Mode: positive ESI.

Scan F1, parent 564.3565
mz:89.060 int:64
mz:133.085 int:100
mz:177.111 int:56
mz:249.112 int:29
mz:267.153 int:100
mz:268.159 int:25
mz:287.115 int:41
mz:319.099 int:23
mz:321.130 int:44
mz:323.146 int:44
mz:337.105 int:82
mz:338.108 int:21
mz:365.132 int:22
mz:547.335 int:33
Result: Likely dodecaethylene glycol, OCCOCCOCCOCCOCCOCCOCCOCCOCCOCCOCCOCCO (C24H50O13, [M+NH4]+). Retention 200 s.

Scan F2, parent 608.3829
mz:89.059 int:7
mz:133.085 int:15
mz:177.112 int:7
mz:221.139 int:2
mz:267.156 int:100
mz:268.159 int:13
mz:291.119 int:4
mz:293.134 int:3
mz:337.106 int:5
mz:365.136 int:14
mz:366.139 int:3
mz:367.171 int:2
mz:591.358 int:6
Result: [M+NH4]+ of C26H54O14; best candidate, uncertain: HO-PEG13-OH, OCCOCCOCCOCCOCCOCCOCCOCCOCCOCCOCCOCCOCCO. Class: Organooxygen compounds. Retention 204 s.
Peaks: 591.358: C26H55O14+ (loss of NH3) | 267.156: C15H23O4+ | 177.112: C8H17O4+ | 133.085: C6H13O3+ | 89.059: C4H9O2+
Structure candidates for C26H54O14 [M+NH4]+, most likely first: 70% HO-PEG13-OH, OCCOCCOCCOCCOCCOCCOCCOCCOCCOCCOCCOCCOCCO | 30% none of these

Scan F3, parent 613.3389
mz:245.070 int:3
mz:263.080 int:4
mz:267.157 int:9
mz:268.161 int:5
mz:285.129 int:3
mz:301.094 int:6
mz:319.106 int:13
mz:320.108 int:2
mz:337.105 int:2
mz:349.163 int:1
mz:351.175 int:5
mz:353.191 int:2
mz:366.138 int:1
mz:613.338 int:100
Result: Best ion formula, uncertain: C26H54NaO14+. This ion alone may not settle the call. Retention 206 s.
Peaks: 613.338: precursor | 301.094: C13H17O8+

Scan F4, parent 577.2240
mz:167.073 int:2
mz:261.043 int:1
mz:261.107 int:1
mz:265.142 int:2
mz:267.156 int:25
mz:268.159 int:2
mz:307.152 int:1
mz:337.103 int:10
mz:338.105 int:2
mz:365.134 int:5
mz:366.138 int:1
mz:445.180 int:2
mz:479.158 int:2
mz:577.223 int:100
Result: Best ion formula, uncertain: C27H38NaO12+. Retention 208 s.
Peaks: 577.223: precursor | 479.158: C23H27O11+ (loss of C4H11NaO) | 445.180: C22H30NaO8+ | 365.134: C20H22NaO5+ | 337.103: C18H18NaO5+ | 261.107: C13H18NaO4+ | 261.043: C6H13O11+
Structure candidates for C27H38O12 [M+Na]+, most likely first: 44% Ssioriside, COc1cc(CC(CO)C(COC2OCC(O)C(O)C2O)Cc2cc(OC)c(O)c(OC)c2)cc(OC)c1O | 56% none of these

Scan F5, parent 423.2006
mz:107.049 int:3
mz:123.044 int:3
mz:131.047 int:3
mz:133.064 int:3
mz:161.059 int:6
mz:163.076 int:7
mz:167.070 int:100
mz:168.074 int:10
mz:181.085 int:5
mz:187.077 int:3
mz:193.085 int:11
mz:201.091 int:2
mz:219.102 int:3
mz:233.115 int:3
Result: [M+H]+ of C22H30O8; best candidate, uncertain: 5,5'-Dimethoxysecoisolariciresinol, COc1cc(CC(CO)C(CO)Cc2cc(OC)c(O)c(OC)c2)cc(OC)c1O. Class: Dibenzylbutane lignans. Retention 209 s.
Peaks: 193.085: C11H13O3+ | 181.085: C10H13O3+ | 167.070: C9H11O3+ | 163.076: C10H11O2+ | 161.059: C10H9O2+
Structure candidates for C22H30O8 [M+H]+, most likely first: 55% 5,5'-Dimethoxysecoisolariciresinol, COc1cc(CC(CO)C(CO)Cc2cc(OC)c(O)c(OC)c2)cc(OC)c1O | 4% COc1cc(CC(O)C(O)CC(O)CCc2cc(OC)c(O)c(OC)c2)ccc1O | 41% none of these

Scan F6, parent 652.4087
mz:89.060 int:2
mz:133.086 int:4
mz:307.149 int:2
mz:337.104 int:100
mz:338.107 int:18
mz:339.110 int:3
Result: Best ion formula, uncertain: C28H62NO15+. A better scan would help confirm this. Retention 210 s.

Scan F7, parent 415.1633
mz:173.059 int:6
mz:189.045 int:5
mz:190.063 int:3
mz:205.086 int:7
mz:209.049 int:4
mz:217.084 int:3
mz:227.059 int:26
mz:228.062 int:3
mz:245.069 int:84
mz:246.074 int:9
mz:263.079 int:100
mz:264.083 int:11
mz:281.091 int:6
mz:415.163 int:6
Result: Candidate ion formulas, none certain: C20H23N4O6+ (100% of fragment height). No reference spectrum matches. Retention 211 s.

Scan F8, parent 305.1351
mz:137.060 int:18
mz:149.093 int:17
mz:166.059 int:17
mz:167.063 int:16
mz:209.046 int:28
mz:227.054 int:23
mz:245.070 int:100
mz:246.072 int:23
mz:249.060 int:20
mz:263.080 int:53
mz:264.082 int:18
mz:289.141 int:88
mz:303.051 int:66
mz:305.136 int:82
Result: Best ion formula, uncertain: C15H22NaO5+. Some main peaks are unassigned, so the spectrum may be mixed. Retention 211 s.

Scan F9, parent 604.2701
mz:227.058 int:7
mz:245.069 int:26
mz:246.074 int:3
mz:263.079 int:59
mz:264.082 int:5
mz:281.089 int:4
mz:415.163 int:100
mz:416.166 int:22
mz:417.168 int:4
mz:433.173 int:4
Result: Best ion formula, uncertain: C30H39N5NaO7+. This ion alone may not settle the call. Retention 213 s.

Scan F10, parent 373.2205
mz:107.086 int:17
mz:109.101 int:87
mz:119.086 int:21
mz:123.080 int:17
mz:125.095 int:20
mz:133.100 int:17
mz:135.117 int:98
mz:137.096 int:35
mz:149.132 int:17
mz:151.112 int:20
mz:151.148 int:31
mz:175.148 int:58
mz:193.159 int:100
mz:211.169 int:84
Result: Likely formula C19H32O7 ([M+H]+, ion C19H33O7+). Class: Fatty Acyls. Retention 216 s.
Peaks: 211.169: C13H23O2+ | 193.159: C13H21O+ | 175.148: C13H19+ | 151.148: C11H19+ | 151.112: C10H15O+ | 149.132: C11H17+ | 137.096: C9H13O+ | 135.117: C10H15+ | 133.100: C10H13+ | 125.095: C8H13O+ | 123.080: C8H11O+ | 119.086: C9H11+ | 109.101: C8H13+ | 107.086: C8H11+
Structure candidates for C19H32O7 [M+H]+, most likely first: 12% CC1=CC(=O)CC(C)(C)C1CCC(C)OC1OC(CO)C(O)C(O)C1O | 88% none of these

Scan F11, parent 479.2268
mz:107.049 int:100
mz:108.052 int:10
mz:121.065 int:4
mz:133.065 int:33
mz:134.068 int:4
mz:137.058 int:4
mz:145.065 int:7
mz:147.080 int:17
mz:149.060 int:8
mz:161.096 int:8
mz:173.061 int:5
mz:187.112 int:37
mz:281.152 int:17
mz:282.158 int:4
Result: [M+H]+ of C25H34O9; a weak lead is OCC1OC(OC(CCc2ccc(O)cc2)CC(O)CCc2ccc(O)cc2)C(O)C(O)C1O or something close to it. Retention 217 s.
Peaks: 281.152: C19H21O2+ | 187.112: C13H15O+ | 173.061: C11H9O2+ | 161.096: C11H13O+ | 149.060: C9H9O2+ | 147.080: C10H11O+ | 145.065: C10H9O+ | 133.065: C9H9O+ | 121.065: C8H9O+ | 107.049: C7H7O+
Structure candidates for C25H34O9 [M+H]+, most likely first: 59% OCC1OC(OC(CCc2ccc(O)cc2)CC(O)CCc2ccc(O)cc2)C(O)C(O)C1O | 5% OCC1OC(OC(CCCCc2ccc(O)c(O)c2)CCc2ccc(O)cc2)C(O)C(O)C1O | 36% none of these

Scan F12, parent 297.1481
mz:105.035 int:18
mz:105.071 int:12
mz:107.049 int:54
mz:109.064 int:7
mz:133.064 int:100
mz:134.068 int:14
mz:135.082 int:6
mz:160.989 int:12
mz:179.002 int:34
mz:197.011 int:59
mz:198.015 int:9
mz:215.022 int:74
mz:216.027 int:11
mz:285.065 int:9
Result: The ion is C19H21O3+. A better scan would help confirm this. Some main peaks are unassigned, so the spectrum may be mixed. Retention 221 s.

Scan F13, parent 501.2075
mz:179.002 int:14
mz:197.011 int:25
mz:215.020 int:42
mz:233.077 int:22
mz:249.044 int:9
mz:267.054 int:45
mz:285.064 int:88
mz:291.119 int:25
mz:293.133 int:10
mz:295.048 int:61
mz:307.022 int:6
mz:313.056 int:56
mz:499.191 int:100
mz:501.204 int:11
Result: Best ion formula, uncertain: C25H34NaO9+. A better scan would help confirm this. Retention 221 s.

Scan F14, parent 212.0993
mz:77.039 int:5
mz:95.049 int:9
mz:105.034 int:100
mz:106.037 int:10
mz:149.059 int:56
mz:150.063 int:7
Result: Likely 2-(2-Hydroxyethoxy)ethyl benzoate, O=C(OCCOCCO)c1ccccc1 (C11H14O4, [M+H]+). Class: Benzene and substituted derivatives. What was isolated is the M+1 isotope of that ion. Retention 222 s.

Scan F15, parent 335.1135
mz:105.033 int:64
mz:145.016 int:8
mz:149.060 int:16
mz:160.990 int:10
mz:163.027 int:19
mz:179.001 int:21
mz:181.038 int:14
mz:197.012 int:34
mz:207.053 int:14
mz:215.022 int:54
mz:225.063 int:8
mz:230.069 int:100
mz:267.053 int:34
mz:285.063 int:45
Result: Likely metal adduct ion. Retention 223 s.

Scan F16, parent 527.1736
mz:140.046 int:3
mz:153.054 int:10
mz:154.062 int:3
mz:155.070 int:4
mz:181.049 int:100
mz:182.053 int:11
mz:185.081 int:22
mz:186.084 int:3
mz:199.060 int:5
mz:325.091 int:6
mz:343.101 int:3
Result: [M+H]+ of C24H30O13; a weak lead is COc1cc(C(=O)OCC2OC(Oc3cc(OC)c(OC)c(OC)c3)C(O)C(O)C2O)cc(OC)c1O or something close to it. Class: Tannins. Retention 224 s.
Peaks: 325.091: C15H17O8+ | 199.060: C9H11O5+ | 185.081: C9H13O4+ | 181.049: C9H9O4+ | 153.054: C8H9O3+
Structure candidates for C24H30O13 [M+H]+, most likely first: 12% COc1cc(C(=O)OCC2OC(Oc3cc(OC)c(OC)c(OC)c3)C(O)C(O)C2O)cc(OC)c1O | 4% COc1cc(OC)c(OC2OC(COC(=O)c3cc(OC)c(O)c(OC)c3)C(O)C(O)C2O)c(OC)c1 (in silico) | 84% none of these

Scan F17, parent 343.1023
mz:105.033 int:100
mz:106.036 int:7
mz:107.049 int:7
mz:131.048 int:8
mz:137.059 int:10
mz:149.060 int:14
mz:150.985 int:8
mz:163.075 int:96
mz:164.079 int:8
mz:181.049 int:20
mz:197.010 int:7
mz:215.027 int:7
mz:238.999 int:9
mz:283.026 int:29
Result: [M+H-H2O]+ of C15H20O10; a weak lead is COc1cc(C(=O)OCC2OC(O)C(O)C(O)C2O)cc(OC)c1O or something close to it. A better scan would help confirm this. Retention 226 s.
Peaks: 197.010: C8H5O6+ | 181.049: C9H9O4+ | 163.075: C10H11O2+ | 149.060: C9H9O2+ | 137.059: C8H9O2+ | 131.048: C9H7O+ | 107.049: C7H7O+ | 105.033: C7H5O+
Structure candidates, most likely first: 50% COc1cc(C(=O)OCC2OC(O)C(O)C(O)C2O)cc(OC)c1O as [M+H-H2O]+ | 8% Benzoic acid + 1O, 2MeO, O-Hex, COc1cc(C(=O)OC2OC(CO)C(O)C(O)C2O)cc(OC)c1O as [M+H-H2O]+ | 3% COc1cc2cc(OC)c1OC1OC(COC2=O)C(O)C(O)C1O as [M+H]+ | 39% none of these

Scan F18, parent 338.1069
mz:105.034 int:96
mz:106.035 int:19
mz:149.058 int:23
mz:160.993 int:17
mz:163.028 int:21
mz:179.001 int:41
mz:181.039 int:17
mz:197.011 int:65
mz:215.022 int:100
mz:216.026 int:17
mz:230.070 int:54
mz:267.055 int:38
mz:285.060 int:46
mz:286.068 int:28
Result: Best ion formula, uncertain: C18H18NaO5+. What was isolated is the M+1 isotope of that ion. Retention 227 s.

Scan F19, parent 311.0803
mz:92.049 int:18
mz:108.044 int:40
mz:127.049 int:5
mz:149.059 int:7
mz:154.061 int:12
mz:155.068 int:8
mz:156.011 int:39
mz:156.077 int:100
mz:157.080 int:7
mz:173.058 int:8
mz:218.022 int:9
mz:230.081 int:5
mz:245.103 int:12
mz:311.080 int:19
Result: Likely Sulfadimethoxine, COc1cc(NS(=O)(=O)c2ccc(N)cc2)nc(OC)n1 (C12H14N4O4S, [M+H]+). Class: Benzene and substituted derivatives. Retention 232 s.
Peaks: 311.080: precursor | 245.103: C12H13N4O2+ (loss of H2O2S) | 218.022: C6H8N3O4S+ (loss of C6H7N) | 156.077: C6H10N3O2+ | 156.011: C6H6NO2S+ | 154.061: C6H8N3O2+ | 149.059: C9H9O2+ | 127.049: C5H7N2O2+ | 108.044: C6H6NO+ | 92.049: C6H6N+
Structure candidates for C12H14N4O4S [M+H]+, most likely first: 79% Sulfadimethoxine, COc1cc(NS(=O)(=O)c2ccc(N)cc2)nc(OC)n1 | 9% sulphamoprine, COc1cc(OC)nc(NS(=O)(=O)c2ccc(N)cc2)n1 | 5% Sulfadoxine, COc1ncnc(NS(=O)(=O)c2ccc(N)cc2)c1OC | 7% none of these

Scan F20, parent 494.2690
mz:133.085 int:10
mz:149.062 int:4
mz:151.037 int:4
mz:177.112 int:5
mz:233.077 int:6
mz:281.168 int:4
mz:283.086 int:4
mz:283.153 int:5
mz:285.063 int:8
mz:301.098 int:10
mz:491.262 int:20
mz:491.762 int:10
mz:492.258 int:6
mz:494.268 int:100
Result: Best ion formula, uncertain: C24H41NNaO8+. This ion alone may not settle the call. Retention 232 s.

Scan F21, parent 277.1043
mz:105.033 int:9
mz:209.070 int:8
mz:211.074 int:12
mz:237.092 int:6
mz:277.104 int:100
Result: Best ion formula, uncertain: C13H18NaO5+. A better scan would help confirm this. Retention 233 s.
Peaks: 277.104: precursor | 105.033: C7H5O+

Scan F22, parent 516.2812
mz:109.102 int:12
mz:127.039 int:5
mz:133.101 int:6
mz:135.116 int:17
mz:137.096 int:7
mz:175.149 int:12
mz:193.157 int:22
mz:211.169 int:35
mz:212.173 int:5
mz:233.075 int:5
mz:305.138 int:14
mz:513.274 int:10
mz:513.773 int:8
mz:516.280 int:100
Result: By mass alone: 109.102 C8H13+. No formula scored well. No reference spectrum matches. Retention 235 s.

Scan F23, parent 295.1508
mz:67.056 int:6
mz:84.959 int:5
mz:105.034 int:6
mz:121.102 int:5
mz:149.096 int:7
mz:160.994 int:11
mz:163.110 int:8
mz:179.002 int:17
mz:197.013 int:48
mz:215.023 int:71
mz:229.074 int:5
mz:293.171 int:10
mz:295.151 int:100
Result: Mass differences fit C5H8O4 to 163.110. By mass alone: 121.102 C9H13+, 67.056 C5H7+. No formula scored well. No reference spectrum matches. Retention 237 s.

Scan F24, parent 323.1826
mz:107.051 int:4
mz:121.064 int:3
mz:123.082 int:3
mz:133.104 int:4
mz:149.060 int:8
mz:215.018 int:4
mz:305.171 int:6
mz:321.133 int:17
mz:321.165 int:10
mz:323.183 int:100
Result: Best ion formula, uncertain: C18H27O5+. A better scan would help confirm this. Retention 245 s.

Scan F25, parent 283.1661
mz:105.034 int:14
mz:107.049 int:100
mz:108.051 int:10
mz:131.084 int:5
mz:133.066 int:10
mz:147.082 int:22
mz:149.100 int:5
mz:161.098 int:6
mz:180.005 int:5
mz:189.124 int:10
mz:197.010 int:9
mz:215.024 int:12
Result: Best ion formula, uncertain: C19H23O2+. A better scan would help confirm this. Retention 245 s.
Peaks: 161.098: C11H13O+ | 147.082: C10H11O+ | 133.066: C9H9O+ | 131.084: C10H11+ | 107.049: C7H7O+ | 105.034: C7H5O+

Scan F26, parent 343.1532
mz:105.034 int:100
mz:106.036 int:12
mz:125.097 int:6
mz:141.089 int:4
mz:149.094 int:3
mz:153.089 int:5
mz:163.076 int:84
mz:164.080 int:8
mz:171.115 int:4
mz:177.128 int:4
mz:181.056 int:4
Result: [M+H]+ of C20H22O5; best candidate, uncertain: Di(propylene glycol) dibenzoate, CC(COCC(C)OC(=O)c1ccccc1)OC(=O)c1ccccc1. Class: Benzene and substituted derivatives. Retention 245 s.
Peaks: 163.076: C10H11O2+ | 125.097: C8H13O+ | 105.034: C7H5O+
Structure candidates for C20H22O5 [M+H]+, most likely first: 60% Di(propylene glycol) dibenzoate, CC(COCC(C)OC(=O)c1ccccc1)OC(=O)c1ccccc1 | 11% 2-(2-benzoyloxypropoxy)propyl benzoate, CC(COC(=O)c1ccccc1)OCC(C)OC(=O)c1ccccc1 | 10% 3-(3-benzoyloxypropoxy)propyl benzoate, O=C(OCCCOCCCOC(=O)c1ccccc1)c1ccccc1 | 9% 2-(1-benzoyloxypropan-2-yloxy)propyl benzoate, CC(COC(=O)c1ccccc1)OC(C)COC(=O)c1ccccc1 | 10% none of these

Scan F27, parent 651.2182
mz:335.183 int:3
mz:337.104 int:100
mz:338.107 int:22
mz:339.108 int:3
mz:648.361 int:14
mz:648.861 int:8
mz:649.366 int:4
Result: Best ion formula, uncertain: C36H36NaO10+. Retention 249 s.

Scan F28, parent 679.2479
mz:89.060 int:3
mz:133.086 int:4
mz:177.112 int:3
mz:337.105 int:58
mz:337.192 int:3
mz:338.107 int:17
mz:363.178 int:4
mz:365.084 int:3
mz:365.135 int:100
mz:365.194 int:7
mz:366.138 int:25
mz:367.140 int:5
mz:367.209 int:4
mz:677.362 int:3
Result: Candidate ion formulas, none certain: C29H43O18+ (94% of fragment height). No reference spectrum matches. Retention 252 s.

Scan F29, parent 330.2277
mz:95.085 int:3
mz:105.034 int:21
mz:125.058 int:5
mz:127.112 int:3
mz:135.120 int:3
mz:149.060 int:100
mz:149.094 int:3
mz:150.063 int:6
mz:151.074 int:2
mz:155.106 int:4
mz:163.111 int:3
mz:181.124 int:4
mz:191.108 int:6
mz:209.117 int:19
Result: Likely formula C17H28O5 ([M+NH4]+, ion C17H32NO5+). A better scan would help confirm this. Retention 260 s.
Peaks: 181.124: C11H17O2+ | 149.060: C9H9O2+ | 125.058: C7H9O2+ | 105.034: C7H5O+

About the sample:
Source: Homo sapiens
Instrument: maXis
Preparation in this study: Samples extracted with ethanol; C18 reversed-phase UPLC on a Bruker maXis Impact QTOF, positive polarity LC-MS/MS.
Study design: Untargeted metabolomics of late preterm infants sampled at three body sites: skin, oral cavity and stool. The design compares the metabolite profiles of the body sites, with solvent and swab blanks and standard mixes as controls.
Material: skin swab
Clinical group: healthy late preterm infant
Method: C18 RP-UPLC maXis Impact positive mode
Tags: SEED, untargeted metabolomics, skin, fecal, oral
